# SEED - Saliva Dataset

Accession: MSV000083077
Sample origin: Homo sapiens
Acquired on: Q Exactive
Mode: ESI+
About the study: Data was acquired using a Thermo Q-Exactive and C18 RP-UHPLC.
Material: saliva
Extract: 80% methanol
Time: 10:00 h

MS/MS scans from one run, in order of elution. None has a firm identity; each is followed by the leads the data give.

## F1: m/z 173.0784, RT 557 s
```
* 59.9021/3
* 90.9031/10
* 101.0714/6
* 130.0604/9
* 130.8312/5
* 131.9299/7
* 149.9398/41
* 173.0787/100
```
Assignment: Likely inorganic or metal-containing ion. This scan alone may not settle the call. Estimated probability 0.78.

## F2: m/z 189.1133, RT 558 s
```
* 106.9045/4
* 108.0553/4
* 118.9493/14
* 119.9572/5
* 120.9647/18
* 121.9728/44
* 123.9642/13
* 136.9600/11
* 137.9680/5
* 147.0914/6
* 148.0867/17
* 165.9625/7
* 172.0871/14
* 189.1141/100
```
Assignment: Likely inorganic or metal-containing ion. Estimated probability 0.80.

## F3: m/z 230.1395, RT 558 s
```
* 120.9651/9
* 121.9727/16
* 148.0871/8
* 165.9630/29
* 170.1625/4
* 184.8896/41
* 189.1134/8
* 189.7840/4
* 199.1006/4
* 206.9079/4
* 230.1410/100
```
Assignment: Best ion formula, uncertain: C12H16N5+. This scan alone may not settle the call.

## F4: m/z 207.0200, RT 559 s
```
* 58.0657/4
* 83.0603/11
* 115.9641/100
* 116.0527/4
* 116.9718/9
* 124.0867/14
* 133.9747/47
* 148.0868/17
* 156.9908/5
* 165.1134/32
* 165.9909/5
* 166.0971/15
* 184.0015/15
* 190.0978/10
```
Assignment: Formula: undetermined. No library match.

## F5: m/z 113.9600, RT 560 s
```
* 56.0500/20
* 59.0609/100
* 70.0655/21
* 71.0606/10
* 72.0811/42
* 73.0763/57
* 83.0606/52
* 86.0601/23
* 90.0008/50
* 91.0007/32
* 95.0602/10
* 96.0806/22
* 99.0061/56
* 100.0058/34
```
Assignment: Formula: undetermined. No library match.

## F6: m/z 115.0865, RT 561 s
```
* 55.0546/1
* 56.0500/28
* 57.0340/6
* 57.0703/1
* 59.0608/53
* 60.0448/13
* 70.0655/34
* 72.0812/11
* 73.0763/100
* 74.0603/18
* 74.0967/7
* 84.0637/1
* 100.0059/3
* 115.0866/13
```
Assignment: C5H11N2O+; most likely C5H10N2O as [M+H]+. No structure assigned. Estimated probability 0.89.
Possible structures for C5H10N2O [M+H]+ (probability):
  8% N-(1-aminopropylidene)acetamide, CCC(N)=NC(C)=O
  5% N-ethanimidoyl-N-methylacetamide, CC(=N)N(C)C(C)=O
  87% not listed
Peaks:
  56.0500 C3H6N+ (C2H5NO lost)
  57.0340 C3H5O+ (C2H6N2 lost)
  59.0608 C2H7N2+ (C3H4O lost)
  60.0448 C2H6NO+ (C3H5N lost)
  70.0655 C4H8N+ (CH3NO lost)
  72.0812 C4H10N+ (HNCO lost)
  73.0763 C3H9N2+ (C2H2O lost)
  74.0603 C3H8NO+ (C2H3N lost)
  115.0866 C5H11N2O+ (precursor)

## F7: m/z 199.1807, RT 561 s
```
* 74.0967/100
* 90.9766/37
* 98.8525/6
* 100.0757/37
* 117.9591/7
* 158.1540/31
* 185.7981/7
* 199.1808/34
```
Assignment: Best ion formula, uncertain: C11H23N2O+. Estimated probability 0.61.
Peaks:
  74.0967 C4H12N+
  100.0757 C5H10NO+ (C6H13N lost)
  158.1540 C9H20NO+ (C2H3N lost)
  199.1808 C11H23N2O+ (precursor)

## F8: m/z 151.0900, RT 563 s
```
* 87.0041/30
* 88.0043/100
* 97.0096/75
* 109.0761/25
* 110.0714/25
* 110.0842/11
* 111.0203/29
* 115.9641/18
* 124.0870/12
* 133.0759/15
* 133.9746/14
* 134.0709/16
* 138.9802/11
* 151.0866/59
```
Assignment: Formula: undetermined. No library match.

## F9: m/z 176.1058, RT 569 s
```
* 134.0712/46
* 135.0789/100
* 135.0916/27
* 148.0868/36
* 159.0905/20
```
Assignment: By mass alone: 148.0868 C8H10N3+, 135.0916 C8H11N2+, 134.0712 C7H8N3+. Formula: undetermined. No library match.

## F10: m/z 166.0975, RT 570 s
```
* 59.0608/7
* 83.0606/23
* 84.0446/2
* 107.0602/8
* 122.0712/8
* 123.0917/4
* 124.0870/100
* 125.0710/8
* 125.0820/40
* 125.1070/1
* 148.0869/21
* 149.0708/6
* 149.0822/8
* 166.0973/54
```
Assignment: C8H12N3O+; most likely C8H11N3O as [M+H]+. No structure assigned. Estimated probability 0.89.
Possible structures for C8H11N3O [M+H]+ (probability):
  9% N-(2,5-dimethylpyrimidin-4-yl)acetamide, CC(=O)Nc1nc(C)ncc1C (in silico)
  4% CC(=O)Nc1cnc(C)nc1C (in silico)
  4% CC(=O)Nc1nc(C)cnc1C (in silico)
  83% not listed
Peaks:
  59.0608 C2H7N2+
  83.0606 C4H7N2+ (C4H5NO lost)
  107.0602 C6H7N2+ (C2H5NO lost)
  122.0712 C6H8N3+ (C2H4O lost)
  123.0917 C7H11N2+ (HNCO lost)
  124.0870 C6H10N3+ (C2H2O lost)
  125.0710 C6H9N2O+ (C2H3N lost)
  148.0869 C8H10N3+ (H2O lost)
  149.0708 C8H9N2O+ (NH3 lost)
  166.0973 C8H12N3O+ (precursor)

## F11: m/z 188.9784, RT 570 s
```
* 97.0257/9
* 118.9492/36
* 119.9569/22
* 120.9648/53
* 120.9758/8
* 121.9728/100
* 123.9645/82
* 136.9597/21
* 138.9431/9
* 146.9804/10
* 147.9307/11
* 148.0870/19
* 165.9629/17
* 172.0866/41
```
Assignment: Likely inorganic or metal-containing ion. Estimated probability 0.80.

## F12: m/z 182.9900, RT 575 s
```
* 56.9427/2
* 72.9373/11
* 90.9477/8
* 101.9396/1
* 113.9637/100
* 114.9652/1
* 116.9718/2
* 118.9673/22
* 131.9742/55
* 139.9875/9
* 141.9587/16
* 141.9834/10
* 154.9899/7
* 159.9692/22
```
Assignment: Likely inorganic or metal-containing ion. Estimated probability 0.80.

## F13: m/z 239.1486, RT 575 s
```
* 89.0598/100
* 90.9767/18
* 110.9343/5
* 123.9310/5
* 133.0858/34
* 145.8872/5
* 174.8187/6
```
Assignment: [M+H]+ of C10H22O6, probably pentaethylene glycol, OCCOCCOCCOCCOCCO. Likely class: Organooxygen compounds. Estimated probability 0.88.
Possible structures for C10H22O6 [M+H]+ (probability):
  88% pentaethylene glycol, OCCOCCOCCOCCOCCO
  12% not listed
Peaks:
  89.0598 C4H9O2+ (*CCOCCO)
  133.0858 C6H13O3+ (*CCOCCOCCO)

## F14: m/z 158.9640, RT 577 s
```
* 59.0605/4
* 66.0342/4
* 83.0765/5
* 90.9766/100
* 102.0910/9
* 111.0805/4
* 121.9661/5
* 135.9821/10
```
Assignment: Likely inorganic or metal-containing ion. Estimated probability 0.80.

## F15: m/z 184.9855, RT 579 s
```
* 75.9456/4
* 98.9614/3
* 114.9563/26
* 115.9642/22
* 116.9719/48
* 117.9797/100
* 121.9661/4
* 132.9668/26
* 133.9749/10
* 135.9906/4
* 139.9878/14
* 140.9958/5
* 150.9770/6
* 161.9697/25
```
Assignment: Likely inorganic or metal-containing ion. Estimated probability 0.80.

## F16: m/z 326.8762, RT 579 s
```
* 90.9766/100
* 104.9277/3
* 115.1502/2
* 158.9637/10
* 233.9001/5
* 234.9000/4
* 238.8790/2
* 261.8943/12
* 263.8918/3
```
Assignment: Probably not a sample metabolite as such: salt cluster ion, C2H6O6Cl2Na4K+. Estimated probability 0.97.

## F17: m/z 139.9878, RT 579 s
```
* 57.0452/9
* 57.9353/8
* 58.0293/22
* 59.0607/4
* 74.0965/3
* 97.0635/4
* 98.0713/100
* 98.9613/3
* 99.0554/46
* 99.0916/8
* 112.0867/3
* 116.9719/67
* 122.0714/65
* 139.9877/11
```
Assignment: Likely inorganic or metal-containing ion. This scan alone may not settle the call. Estimated probability 0.78.

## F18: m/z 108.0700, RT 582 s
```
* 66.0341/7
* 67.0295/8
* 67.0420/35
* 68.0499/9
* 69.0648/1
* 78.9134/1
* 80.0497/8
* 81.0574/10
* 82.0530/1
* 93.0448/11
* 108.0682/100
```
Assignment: By mass alone: 93.0448 C5H5N2+, 80.0497 C5H6N+, 68.0499 C4H6N+, 67.0295 C3H3N2+, 66.0341 C4H4N+. Formula: undetermined. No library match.

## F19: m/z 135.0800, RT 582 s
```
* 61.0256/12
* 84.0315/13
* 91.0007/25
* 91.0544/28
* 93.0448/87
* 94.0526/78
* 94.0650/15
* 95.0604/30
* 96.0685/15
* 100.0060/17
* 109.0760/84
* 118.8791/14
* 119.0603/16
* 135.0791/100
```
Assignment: By mass alone: 119.0603 C7H7N2+, 95.0604 C5H7N2+, 94.0650 C6H8N+, 93.0448 C5H5N2+, 91.0544 C7H7+. Possible markers: 91.0544 (benzyl or tropylium). Formula: undetermined. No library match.

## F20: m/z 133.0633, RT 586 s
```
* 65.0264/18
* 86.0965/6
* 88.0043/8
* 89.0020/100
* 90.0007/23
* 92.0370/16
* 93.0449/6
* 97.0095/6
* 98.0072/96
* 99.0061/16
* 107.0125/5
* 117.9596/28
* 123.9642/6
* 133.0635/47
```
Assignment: By mass alone: 93.0449 C5H5N2+, 86.0965 C5H12N+. Formula: undetermined. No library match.

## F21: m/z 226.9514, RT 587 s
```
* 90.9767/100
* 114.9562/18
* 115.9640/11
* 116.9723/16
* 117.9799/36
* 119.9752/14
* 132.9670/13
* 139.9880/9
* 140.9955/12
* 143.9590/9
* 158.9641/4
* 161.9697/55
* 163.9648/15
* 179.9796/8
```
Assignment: Likely inorganic or metal-containing ion. Estimated probability 0.80.

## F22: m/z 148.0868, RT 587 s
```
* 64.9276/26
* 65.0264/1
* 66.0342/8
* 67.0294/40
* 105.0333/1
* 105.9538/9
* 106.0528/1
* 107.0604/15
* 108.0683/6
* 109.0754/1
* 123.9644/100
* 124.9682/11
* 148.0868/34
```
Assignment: Best ion formula, uncertain: C8H10N3+. Some main peaks are unassigned, so the spectrum may be mixed.

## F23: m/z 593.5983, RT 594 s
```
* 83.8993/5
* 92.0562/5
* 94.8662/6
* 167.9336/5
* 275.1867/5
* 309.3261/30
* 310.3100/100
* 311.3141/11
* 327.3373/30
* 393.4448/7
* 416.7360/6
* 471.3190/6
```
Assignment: [M+H]+ of C38H76N2O2; probably CCCCCCCCCCCCCCCCCC(=O)NCCNC(=O)CCCCCCCCCCCCCCCCC or a near isomer. Likely class: Fatty Acyls. Estimated probability 0.74.
Possible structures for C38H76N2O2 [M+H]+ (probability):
  74% CCCCCCCCCCCCCCCCCC(=O)NCCNC(=O)CCCCCCCCCCCCCCCCC
  26% not listed
Peaks:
  309.3261 C20H41N2+
  310.3100 C20H40NO+
  327.3373 C20H43N2O+
  393.4448 C28H57+

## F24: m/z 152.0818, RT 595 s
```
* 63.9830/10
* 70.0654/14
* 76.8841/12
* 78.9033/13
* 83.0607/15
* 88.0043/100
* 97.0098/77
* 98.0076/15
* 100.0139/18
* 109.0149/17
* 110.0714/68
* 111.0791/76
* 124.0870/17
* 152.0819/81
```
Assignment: Composition C7H10N3O+; not identified further. This scan alone may not settle the call.

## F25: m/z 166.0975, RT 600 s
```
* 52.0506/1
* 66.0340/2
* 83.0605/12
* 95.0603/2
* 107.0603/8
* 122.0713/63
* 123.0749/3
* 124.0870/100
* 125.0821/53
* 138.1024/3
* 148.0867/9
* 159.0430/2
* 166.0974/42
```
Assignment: C8H12N3O+; most likely C8H11N3O as [M+H]+. No structure assigned. Estimated probability 0.89.
Possible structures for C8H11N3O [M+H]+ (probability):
  5% N-[(2-methylpyrimidin-4-yl)methyl]acetamide, CC(=O)NCc1ccnc(C)n1
  5% CC(=O)Cc1cnc(C)nc1N (in silico)
  3% Cc1ncc(CCC=O)c(N)n1 (in silico)
  87% not listed
Peaks:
  83.0605 C4H7N2+ (C4H5NO lost)
  107.0603 C6H7N2+ (C2H5NO lost)
  122.0713 C6H8N3+ (C2H4O lost)
  124.0870 C6H10N3+ (C2H2O lost)
  148.0867 C8H10N3+ (H2O lost)
  166.0974 C8H12N3O+ (precursor)

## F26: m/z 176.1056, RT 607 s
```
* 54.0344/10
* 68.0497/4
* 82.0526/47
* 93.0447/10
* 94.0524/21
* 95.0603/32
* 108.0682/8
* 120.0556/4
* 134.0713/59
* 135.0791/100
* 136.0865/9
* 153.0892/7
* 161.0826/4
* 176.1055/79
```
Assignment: By mass alone: 136.0865 C7H10N3+, 134.0713 C7H8N3+, 54.0344 C3H4N+. Formula: undetermined. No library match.

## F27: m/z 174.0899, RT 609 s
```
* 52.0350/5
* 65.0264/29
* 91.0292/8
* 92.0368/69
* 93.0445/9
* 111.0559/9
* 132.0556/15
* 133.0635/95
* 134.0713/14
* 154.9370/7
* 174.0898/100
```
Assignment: By mass alone: 134.0713 C7H8N3+, 132.0556 C7H6N3+, 111.0559 C5H7N2O+. Formula: undetermined. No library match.

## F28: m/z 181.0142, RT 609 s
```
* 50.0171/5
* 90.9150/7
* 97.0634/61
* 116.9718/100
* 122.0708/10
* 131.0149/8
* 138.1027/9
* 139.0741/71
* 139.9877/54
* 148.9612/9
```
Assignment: Probably not a sample metabolite as such: nickel adduct ion, NiC6H9N3+. Estimated probability 0.60.

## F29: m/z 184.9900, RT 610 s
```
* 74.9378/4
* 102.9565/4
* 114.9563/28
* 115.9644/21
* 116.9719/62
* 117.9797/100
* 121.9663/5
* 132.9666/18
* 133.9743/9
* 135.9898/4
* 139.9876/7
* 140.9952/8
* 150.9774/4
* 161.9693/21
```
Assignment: Likely inorganic or metal-containing ion. Estimated probability 0.80.
